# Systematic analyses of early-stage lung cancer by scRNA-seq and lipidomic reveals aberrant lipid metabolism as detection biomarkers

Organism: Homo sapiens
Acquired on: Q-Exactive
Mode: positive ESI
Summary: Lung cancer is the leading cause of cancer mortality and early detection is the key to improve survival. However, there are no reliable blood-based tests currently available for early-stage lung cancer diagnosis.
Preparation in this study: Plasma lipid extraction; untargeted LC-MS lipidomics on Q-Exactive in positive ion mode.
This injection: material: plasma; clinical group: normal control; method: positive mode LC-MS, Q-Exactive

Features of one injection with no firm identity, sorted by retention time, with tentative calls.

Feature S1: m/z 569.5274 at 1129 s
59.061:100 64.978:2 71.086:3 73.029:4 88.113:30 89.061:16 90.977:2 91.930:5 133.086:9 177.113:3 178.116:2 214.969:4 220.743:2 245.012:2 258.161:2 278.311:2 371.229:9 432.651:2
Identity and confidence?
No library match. Candidate ion formulas, none certain: C34H69N2O4+ 0.49. Low-mass fragments fit 89.061 C4H9O2+, 88.113 C5H14N+, 59.061 C2H7N2+.

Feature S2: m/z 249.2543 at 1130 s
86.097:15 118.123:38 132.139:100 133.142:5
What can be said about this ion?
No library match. No confident formula. Low-mass fragments fit 132.139 C7H18NO+, 118.123 C6H16NO+.

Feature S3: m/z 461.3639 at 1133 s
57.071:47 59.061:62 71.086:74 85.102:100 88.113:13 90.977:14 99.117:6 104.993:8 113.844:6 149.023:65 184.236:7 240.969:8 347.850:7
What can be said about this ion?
[M+H]+ of C29H48O4; a weak lead is CC(C)CCCCCCCCOC(=O)c1ccccc1C(=O)OCCCCCCCC(C)C or something close to it. (p = 0.51).
Peak assignments: 57.071: C4H9+; 71.086: C5H11+; 85.102: C6H13+; 99.117: C7H15+; 149.023: C8H5O3+
Ranked candidates for C29H48O4 [M+H]+: CC(C)CCCCCCCCOC(=O)c1ccccc1C(=O)OCCCCCCCC(C)C 0.08; 1-O-decyl 2-O-undecyl benzene-1,2-dicarboxylate, CCCCCCCCCCCOC(=O)c1ccccc1C(=O)OCCCCCCCCCC 0.08; CC(C)CCCCCCCCCCOC(=O)c1ccccc1C(=O)OCCCCCC(C)C 0.05; 1-O-decyl 2-O-(9-methyldecyl) benzene-1,2-dicarboxylate, CCCCCCCCCCOC(=O)c1ccccc1C(=O)OCCCCCCCCC(C)C 0.04; 2-O-(8-methylnonyl) 1-O-undecyl benzene-1,2-dicarboxylate, CCCCCCCCCCCOC(=O)c1ccccc1C(=O)OCCCCCCCC(C)C 0.03; something else 0.72

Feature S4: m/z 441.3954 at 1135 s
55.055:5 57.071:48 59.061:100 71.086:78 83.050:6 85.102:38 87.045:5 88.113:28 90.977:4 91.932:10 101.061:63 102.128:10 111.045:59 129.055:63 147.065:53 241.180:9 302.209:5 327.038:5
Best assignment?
C27H53O4+; most likely C27H52O4 as [M+H]+. No structure assigned. (p = 0.90).
Peak assignments: 55.055: C4H7+; 57.071: C4H9+; 71.086: C5H11+; 83.050: C5H7O+; 85.102: C6H13+; 87.045: C4H7O2+; 101.061: C5H9O2+; 111.045: C6H7O2+; 129.055: C6H9O3+; 147.065: C6H11O4+
Ranked candidates for C27H52O4 [M+H]+: CCCCCCCCCCCCCOC(=O)CCCCC(=O)OCCCCCCCC (in silico) 0.14; something else 0.86

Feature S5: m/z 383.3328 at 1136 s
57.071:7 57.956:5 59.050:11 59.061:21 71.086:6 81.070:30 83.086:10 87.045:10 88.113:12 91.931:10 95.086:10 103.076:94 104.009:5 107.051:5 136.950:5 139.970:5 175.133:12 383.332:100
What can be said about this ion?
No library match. No confident formula. Low-mass fragments fit 107.051 C7H7O+, 95.086 C7H11+, 88.113 C5H14N+, 87.045 C4H7O2+, 83.086 C6H11+, 81.070 C6H9+, 71.086 C5H11+, 59.061 C2H7N2+, 59.050 C3H7O+, 57.071 C4H9+.

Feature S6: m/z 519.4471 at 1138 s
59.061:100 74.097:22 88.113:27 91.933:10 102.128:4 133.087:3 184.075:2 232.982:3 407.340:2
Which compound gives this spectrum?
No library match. No confident formula. Low-mass fragments fit 88.113 C5H14N+, 74.097 C4H12N+, 59.061 C2H7N2+.

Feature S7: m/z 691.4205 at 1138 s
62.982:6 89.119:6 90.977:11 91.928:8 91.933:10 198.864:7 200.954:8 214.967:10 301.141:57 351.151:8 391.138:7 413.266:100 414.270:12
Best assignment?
C40H60NaO8+; most likely C40H60O8 as [M+Na]+. No structure assigned. This scan alone may not settle the call. (p = 0.75).
Peak assignments: 301.141: C16H22NaO4+; 391.138: C18H24NaO8+; 413.266: C24H38NaO4+
Ranked candidates for C40H60O8 [M+Na]+: CCC(C)C(=O)c1c(O)c(CC=C(C)C)c(O)c(C(CCCCC(C)C)c2c(O)c(CC=C(C)C)c(O)c(C(O)C(C)CC)c2O)c1O (in silico) 0.13; something else 0.87

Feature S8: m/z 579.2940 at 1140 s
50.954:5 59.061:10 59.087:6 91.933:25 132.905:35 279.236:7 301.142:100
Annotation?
Best ion formula, uncertain: C32H44NaO8+. (p = 0.81).
Peak assignments: 301.142: C16H22NaO4+
